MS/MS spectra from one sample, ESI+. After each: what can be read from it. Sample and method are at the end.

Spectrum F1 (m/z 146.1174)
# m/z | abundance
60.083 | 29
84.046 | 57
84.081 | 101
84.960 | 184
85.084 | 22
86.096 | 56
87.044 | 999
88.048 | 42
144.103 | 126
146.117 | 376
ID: The ion is C7H16NO2+. A better scan would help confirm this. Observed at 0.3 min.
Assigned peaks: 146.117 precursor; 87.044 C4H7O2+; 86.096 C5H12N+; 84.081 C5H10N+

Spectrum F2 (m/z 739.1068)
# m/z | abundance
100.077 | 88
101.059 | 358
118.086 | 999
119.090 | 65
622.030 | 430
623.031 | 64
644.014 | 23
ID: Low-mass fragments fit 118.086 C5H12NO2+, 101.059 C5H9O2+. Formula: undetermined. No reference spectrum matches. Observed at 0.3 min.

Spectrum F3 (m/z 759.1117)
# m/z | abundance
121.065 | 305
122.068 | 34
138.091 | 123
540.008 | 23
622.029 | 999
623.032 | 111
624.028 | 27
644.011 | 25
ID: Low-mass fragments fit 138.091 C8H12NO+, 121.065 C8H9O+. Formula: undetermined. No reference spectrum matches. Observed at 0.5 min.

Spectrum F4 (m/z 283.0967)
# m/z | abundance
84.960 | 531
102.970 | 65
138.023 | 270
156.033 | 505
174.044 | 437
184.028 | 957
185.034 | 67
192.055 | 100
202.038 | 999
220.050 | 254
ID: Likely calcium adduct ion: CaC11H19N2O4+. Observed at 1.3 min.

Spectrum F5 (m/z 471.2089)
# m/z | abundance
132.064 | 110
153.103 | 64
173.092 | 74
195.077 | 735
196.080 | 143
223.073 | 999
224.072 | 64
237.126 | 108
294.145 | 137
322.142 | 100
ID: Low-mass fragments fit 173.092 C7H13N2O3+, 153.103 C8H13N2O+. Formula: undetermined. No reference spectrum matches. Observed at 2.7 min.

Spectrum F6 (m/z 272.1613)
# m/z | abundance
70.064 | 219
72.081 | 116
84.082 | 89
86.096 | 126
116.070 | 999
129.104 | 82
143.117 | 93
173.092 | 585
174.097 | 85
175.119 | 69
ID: Low-mass fragments fit 173.092 C7H13N2O3+, 86.096 C5H12N+, 72.081 C4H10N+. Formula: undetermined. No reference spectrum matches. Observed at 2.7 min.

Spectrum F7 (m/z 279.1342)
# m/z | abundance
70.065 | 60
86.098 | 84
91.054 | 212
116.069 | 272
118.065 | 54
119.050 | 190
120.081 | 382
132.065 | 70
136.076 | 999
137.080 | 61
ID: Tentatively tyrosyl-proline, NC(Cc1ccc(O)cc1)C(=O)N1CCCC1C(=O)O or a related isomer (C14H18N2O4, [M+H]+). Likely class: Carboxylic acids and derivatives. Observed at 2.8 min.
Assigned peaks: 136.076 C8H10NO+; 132.065 C5H10NO3+; 120.081 C8H10N+; 119.050 C8H7O+; 118.065 C8H8N+; 91.054 C7H7+; 70.065 C4H8N+
Possible structures for C14H18N2O4 [M+H]+ (probability): tyrosyl-proline, NC(Cc1ccc(O)cc1)C(=O)N1CCCC1C(=O)O (0.54); NC(Cc1ccccc1)C(=O)N1CC(O)CC1C(=O)O (0.04); not listed (0.42)

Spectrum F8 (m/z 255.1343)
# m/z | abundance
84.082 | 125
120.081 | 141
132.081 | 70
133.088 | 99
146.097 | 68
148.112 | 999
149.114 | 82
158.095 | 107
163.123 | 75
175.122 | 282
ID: C12H19N2O4+; most likely C12H18N2O4 as [M+H]+. No structure assigned. Observed at 2.8 min.
Assigned peaks: 175.122 C11H15N2+; 163.123 C10H15N2+; 148.112 C10H14N+; 146.097 C10H12N+; 132.081 C9H10N+; 120.081 C8H10N+
Possible structures for C12H18N2O4 [M+H]+ (probability): pyrraline, NC(CCCCn1c(C=O)ccc1CO)C(=O)O (0.30); not listed (0.70)

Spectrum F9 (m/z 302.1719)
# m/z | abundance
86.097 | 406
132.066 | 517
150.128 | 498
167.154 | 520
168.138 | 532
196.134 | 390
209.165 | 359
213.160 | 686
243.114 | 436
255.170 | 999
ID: Low-mass fragments fit 168.138 C10H18NO+, 167.154 C10H19N2+, 150.128 C10H16N+, 132.066 C5H10NO3+, 86.097 C5H12N+. Possible markers: 86.097 (leucine or isoleucine immonium). Formula: undetermined. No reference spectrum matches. Observed at 2.8 min.

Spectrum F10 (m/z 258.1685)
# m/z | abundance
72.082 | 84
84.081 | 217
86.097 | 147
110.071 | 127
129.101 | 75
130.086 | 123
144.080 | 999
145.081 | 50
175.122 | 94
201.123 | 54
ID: Low-mass fragments fit 110.071 C5H8N3+, 84.081 C5H10N+. Possible markers: 84.081 (lysine or pipecolate immonium). Formula: undetermined. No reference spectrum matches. Observed at 2.9 min.

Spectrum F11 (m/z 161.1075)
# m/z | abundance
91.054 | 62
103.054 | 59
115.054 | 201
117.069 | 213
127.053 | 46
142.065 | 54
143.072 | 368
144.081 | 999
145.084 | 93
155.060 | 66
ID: [M+H]+ of C10H12N2, probably Tryptamine, NCCc1c[nH]c2ccccc12. Likely class: Indoles and derivatives. Observed at 2.9 min.
Assigned peaks: 144.081 C10H10N+; 143.072 C10H9N+•; 115.054 C9H7+; 103.054 C8H7+; 91.054 C7H7+
Possible structures for C10H12N2 [M+H]+ (probability): Tryptamine, NCCc1c[nH]c2ccccc12 (0.83); not listed (0.17)

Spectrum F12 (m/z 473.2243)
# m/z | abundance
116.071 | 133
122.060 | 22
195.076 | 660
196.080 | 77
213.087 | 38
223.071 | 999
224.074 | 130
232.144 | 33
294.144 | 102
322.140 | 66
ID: Tentative composition C20H33N4O9+. This ion alone may not settle the call. Observed at 2.9 min.
Assigned peaks: 322.140 C15H20N3O5+; 294.144 C14H20N3O4+; 223.071 C10H11N2O4+; 195.076 C9H11N2O3+; 116.071 C5H10NO2+

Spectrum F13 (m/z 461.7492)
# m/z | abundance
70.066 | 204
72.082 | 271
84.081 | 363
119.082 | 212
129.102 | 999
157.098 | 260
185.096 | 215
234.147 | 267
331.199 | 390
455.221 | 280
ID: Low-mass fragments fit 129.102 C6H13N2O+, 119.082 C4H11N2O2+, 84.081 C5H10N+. Possible markers: 84.081 (lysine or pipecolate immonium). Formula: undetermined. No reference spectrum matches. Observed at 3.0 min.

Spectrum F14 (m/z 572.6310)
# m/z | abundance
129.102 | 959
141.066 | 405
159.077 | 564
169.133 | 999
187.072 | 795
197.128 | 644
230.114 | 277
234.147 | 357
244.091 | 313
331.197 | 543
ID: Low-mass fragments fit 159.077 C6H11N2O3+, 141.066 C6H9N2O2+, 129.102 C6H13N2O+. Formula: undetermined. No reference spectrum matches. Observed at 3.0 min.

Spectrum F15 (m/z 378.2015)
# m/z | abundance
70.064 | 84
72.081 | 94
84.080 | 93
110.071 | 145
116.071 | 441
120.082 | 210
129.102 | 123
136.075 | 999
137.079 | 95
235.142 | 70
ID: Tentatively Tyr-Val-Pro, CC(C)C(NC(=O)C(N)Cc1ccc(O)cc1)C(=O)N1CCCC1C(=O)O or a related isomer (C19H27N3O5, [M+H]+). Likely class: Carboxylic acids and derivatives. Observed at 3.0 min.
Assigned peaks: 136.075 C8H10NO+; 129.102 C6H13N2O+; 116.071 C5H10NO2+; 110.071 C5H8N3+; 84.080 C5H10N+; 72.081 C4H10N+
Possible structures for C19H27N3O5 [M+H]+ (probability): Tyr-Val-Pro, CC(C)C(NC(=O)C(N)Cc1ccc(O)cc1)C(=O)N1CCCC1C(=O)O (0.67); Val-Tyr-Pro, CC(C)C(N)C(=O)NC(Cc1ccc(O)cc1)C(=O)N1CCCC1C(=O)O (0.12); not listed (0.21)

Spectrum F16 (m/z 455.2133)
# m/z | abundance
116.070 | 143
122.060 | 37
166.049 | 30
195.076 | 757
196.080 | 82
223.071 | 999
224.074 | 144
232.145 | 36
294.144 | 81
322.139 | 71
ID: Low-mass fragments fit 116.070 C5H10NO2+. Ranked ion formulas (unconfirmed): C20H31N4O8+ (86% of fragment height). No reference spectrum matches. Observed at 3.1 min.

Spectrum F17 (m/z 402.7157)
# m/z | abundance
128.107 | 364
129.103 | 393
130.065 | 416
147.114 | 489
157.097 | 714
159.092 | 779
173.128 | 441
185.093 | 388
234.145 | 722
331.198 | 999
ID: Low-mass fragments fit 173.128 C8H17N2O2+, 159.092 C10H11N2+, 157.097 C7H13N2O2+, 130.065 C9H8N+, 129.103 C6H13N2O+, 128.107 C7H14NO+. Possible markers: 159.092 (tryptophan immonium), 130.065 (indole methylene). Formula: undetermined. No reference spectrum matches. Observed at 3.1 min.

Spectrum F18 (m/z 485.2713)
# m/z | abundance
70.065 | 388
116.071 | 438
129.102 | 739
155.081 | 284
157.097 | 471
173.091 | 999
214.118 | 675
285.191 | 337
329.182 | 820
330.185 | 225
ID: Tentative composition C21H37N6O7+. A better scan would help confirm this. Observed at 3.1 min.
Assigned peaks: 329.182 C14H25N4O5+; 285.191 C13H25N4O3+; 214.118 C9H16N3O3+; 157.097 C7H13N2O2+; 155.081 C7H11N2O2+; 129.102 C6H13N2O+; 116.071 C5H10NO2+; 70.065 C4H8N+

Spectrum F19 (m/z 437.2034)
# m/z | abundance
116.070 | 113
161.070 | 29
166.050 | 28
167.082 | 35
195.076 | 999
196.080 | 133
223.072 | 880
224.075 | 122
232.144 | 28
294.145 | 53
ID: Tentative composition C20H29N4O7+. Observed at 3.1 min.
Assigned peaks: 294.145 C14H20N3O4+; 223.072 C10H11N2O4+; 195.076 C9H11N2O3+; 116.070 C5H10NO2+

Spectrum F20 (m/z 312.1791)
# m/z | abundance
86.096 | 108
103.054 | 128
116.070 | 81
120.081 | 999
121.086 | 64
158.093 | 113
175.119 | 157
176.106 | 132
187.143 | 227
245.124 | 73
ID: Low-mass fragments fit 120.081 C8H10N+, 116.070 C5H10NO2+, 103.054 C8H7+, 86.096 C5H12N+. Possible markers: 120.081 (phenylalanine immonium). Formula: undetermined. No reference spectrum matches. Observed at 3.2 min.

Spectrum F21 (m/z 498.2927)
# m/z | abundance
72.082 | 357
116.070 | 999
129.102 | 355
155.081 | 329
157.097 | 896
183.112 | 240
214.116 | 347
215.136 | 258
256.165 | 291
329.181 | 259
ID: C23H40N5O7+; most likely C23H39N5O7 as [M+H]+. No structure assigned. Likely class: Carboxylic acids and derivatives. A better scan would help confirm this. Observed at 3.2 min.
Assigned peaks: 329.181 C14H25N4O5+; 256.165 C12H22N3O3+; 183.112 C9H15N2O2+; 157.097 C7H13N2O2+; 155.081 C7H11N2O2+; 129.102 C6H13N2O+; 116.070 C5H10NO2+

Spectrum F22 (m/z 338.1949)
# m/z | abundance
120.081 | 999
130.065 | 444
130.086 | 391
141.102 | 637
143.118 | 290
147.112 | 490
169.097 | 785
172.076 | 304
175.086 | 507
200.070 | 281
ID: Low-mass fragments fit 147.112 C6H15N2O2+, 143.118 C7H15N2O+, 141.102 C7H13N2O+, 130.086 C6H12NO2+, 130.065 C9H8N+, 120.081 C8H10N+. Possible markers: 130.065 (indole methylene), 120.081 (phenylalanine immonium). Formula: undetermined. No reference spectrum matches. Observed at 3.2 min.

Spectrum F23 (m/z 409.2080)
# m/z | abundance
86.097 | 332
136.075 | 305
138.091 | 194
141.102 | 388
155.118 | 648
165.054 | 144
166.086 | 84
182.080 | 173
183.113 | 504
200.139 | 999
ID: Tentatively Asn-Leu-Tyr, CC(C)CC(NC(=O)C(N)CC(N)=O)C(=O)NC(Cc1ccc(O)cc1)C(=O)O or a related isomer (C19H28N4O6, [M+H]+). Likely class: Polypeptides. Observed at 3.2 min.
Assigned peaks: 200.139 C9H18N3O2+; 183.113 C9H15N2O2+; 182.080 C7H10N4O2+•; 166.086 C9H12NO2+; 165.054 C9H9O3+; 155.118 C8H15N2O+; 141.102 C7H13N2O+; 138.091 C8H12NO+; 136.075 C8H10NO+; 86.097 C5H12N+
Possible structures for C19H28N4O6 [M+H]+ (probability): Asn-Leu-Tyr, CC(C)CC(NC(=O)C(N)CC(N)=O)C(=O)NC(Cc1ccc(O)cc1)C(=O)O (0.42); Asn-Ile-Tyr, CCC(C)C(NC(=O)C(N)CC(N)=O)C(=O)NC(Cc1ccc(O)cc1)C(=O)O (0.10); not listed (0.48)

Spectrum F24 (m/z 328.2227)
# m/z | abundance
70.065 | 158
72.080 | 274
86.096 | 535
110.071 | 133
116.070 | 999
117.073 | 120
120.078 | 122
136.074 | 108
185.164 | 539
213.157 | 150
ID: Tentatively Leu-Val-Pro, CC(C)CC(N)C(=O)NC(C(=O)N1CCCC1C(=O)O)C(C)C or a related isomer (C16H29N3O4, [M+H]+). Likely class: Carboxylic acids and derivatives. Observed at 3.2 min.
Assigned peaks: 185.164 C10H21N2O+; 116.070 C5H10NO2+; 110.071 C5H8N3+; 86.096 C5H12N+; 72.080 C4H10N+; 70.065 C4H8N+
Possible structures for C16H29N3O4 [M+H]+ (probability): Ile-Val-Pro, CCC(C)C(N)C(=O)NC(C(=O)N1CCCC1C(=O)O)C(C)C (0.10); Val-Ile-Pro, CCC(C)C(NC(=O)C(N)C(C)C)C(=O)N1CCCC1C(=O)O (0.08); Leu-Val-Pro, CC(C)CC(N)C(=O)NC(C(=O)N1CCCC1C(=O)O)C(C)C (0.06); Val-Leu-Pro, CC(C)CC(NC(=O)C(N)C(C)C)C(=O)N1CCCC1C(=O)O (0.04); not listed (0.72)

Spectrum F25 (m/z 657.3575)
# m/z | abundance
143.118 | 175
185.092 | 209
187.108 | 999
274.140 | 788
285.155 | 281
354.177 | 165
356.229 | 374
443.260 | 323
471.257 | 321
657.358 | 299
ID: Low-mass fragments fit 143.118 C7H15N2O+. Formula: undetermined. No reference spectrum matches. Observed at 3.3 min.

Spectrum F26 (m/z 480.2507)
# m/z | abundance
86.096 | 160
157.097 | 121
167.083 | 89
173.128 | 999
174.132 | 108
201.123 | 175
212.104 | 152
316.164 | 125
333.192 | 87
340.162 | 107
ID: Low-mass fragments fit 173.128 C8H17N2O2+, 86.096 C5H12N+. Possible markers: 86.096 (leucine or isoleucine immonium). Formula: undetermined. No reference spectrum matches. Observed at 3.3 min.

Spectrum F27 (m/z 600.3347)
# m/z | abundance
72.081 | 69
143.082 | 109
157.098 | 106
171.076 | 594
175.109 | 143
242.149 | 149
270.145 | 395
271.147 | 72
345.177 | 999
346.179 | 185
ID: C26H46N7O9+; most likely C26H45N7O9 as [M+H]+. No structure assigned. Observed at 3.3 min.
Assigned peaks: 345.177 C14H25N4O6+; 270.145 C12H20N3O4+; 242.149 C11H20N3O3+; 175.109 C7H15N2O3+; 171.076 C7H11N2O3+; 157.098 C7H13N2O2+; 143.082 C6H11N2O2+; 72.081 C4H10N+

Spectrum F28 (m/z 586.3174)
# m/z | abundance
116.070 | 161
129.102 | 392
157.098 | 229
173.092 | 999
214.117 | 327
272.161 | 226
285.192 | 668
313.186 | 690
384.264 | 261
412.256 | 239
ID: Low-mass fragments fit 173.092 C7H13N2O3+. Formula: undetermined. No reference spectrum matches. Observed at 3.3 min.

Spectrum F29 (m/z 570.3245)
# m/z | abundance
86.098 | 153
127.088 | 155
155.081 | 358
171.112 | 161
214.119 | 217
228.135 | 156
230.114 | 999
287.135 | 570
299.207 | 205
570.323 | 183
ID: C25H44N7O8+; most likely C25H43N7O8 as [M+H]+. No structure assigned. Likely class: Polypeptides. Observed at 3.4 min.
Assigned peaks: 570.323 precursor; 299.207 C14H27N4O3+; 287.135 C11H19N4O5+; 228.135 C10H18N3O3+; 214.119 C9H16N3O3+; 155.081 C7H11N2O2+

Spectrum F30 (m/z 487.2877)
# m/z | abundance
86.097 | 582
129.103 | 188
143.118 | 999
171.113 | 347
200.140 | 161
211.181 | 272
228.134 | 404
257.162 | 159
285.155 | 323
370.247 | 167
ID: C21H39N6O7+; most likely C21H38N6O7 as [M+H]+. No structure assigned. Likely class: Polypeptides. Observed at 3.4 min.
Assigned peaks: 285.155 C12H21N4O4+; 257.162 C11H21N4O3+; 228.134 C10H18N3O3+; 211.181 C12H23N2O+; 200.140 C9H18N3O2+; 171.113 C8H15N2O2+; 143.118 C7H15N2O+; 129.103 C6H13N2O+; 86.097 C5H12N+

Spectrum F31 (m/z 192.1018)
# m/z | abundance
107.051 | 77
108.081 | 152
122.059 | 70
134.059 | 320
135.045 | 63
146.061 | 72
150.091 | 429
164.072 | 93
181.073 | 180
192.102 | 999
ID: The ion is C11H14NO2+. Likely class: Pyridines and derivatives. A better scan would help confirm this. Observed at 3.4 min.
Assigned peaks: 192.102 precursor; 150.091 C9H12NO+; 146.061 C9H8NO+; 135.045 C8H7O2+; 134.059 C8H8NO+; 122.059 C7H8NO+; 108.081 C7H10N+

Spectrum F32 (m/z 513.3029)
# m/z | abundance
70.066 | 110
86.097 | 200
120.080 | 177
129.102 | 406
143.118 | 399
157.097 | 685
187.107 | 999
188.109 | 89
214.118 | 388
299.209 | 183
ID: Tentative composition C23H41N6O7+. This ion alone may not settle the call. Observed at 3.4 min.
Assigned peaks: 299.209 C14H27N4O3+; 214.118 C9H16N3O3+; 187.107 C8H15N2O3+; 157.097 C7H13N2O2+; 143.118 C7H15N2O+; 129.102 C6H13N2O+; 120.080 C8H10N+; 86.097 C5H12N+; 70.066 C4H8N+

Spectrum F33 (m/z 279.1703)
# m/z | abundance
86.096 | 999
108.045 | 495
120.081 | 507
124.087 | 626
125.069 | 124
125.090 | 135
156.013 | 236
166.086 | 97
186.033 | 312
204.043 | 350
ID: Tentatively H-Ile-Phe, CCC(C)C(N)C(=O)NC(Cc1ccccc1)C(=O)O or a related isomer (C15H22N2O3, [M+H]+). Likely class: Carboxylic acids and derivatives. Observed at 3.4 min.
Assigned peaks: 166.086 C9H12NO2+; 120.081 C8H10N+; 108.045 C6H6NO+; 86.096 C5H12N+
Possible structures for C15H22N2O3 [M+H]+ (probability): H-Ile-Phe, CCC(C)C(N)C(=O)NC(Cc1ccccc1)C(=O)O (0.27); H-Leu-Phe-OH, CC(C)CC(N)C(=O)NC(Cc1ccccc1)C(=O)O (0.07); not listed (0.66)

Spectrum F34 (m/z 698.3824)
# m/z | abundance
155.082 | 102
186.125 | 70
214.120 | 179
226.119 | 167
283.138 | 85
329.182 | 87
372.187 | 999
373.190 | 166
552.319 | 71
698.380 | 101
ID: Formula: undetermined. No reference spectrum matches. Observed at 3.4 min.

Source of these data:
Sample origin: Acinonyx jubatus
Mass spectrometer: maXis
Study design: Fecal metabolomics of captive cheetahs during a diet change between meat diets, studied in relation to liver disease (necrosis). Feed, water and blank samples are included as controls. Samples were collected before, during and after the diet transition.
Time: Day 9
Health: healthy
Treatment: diet change to new meat diet
Method: C18 positive ESI maXis
Material: feces
Dataset: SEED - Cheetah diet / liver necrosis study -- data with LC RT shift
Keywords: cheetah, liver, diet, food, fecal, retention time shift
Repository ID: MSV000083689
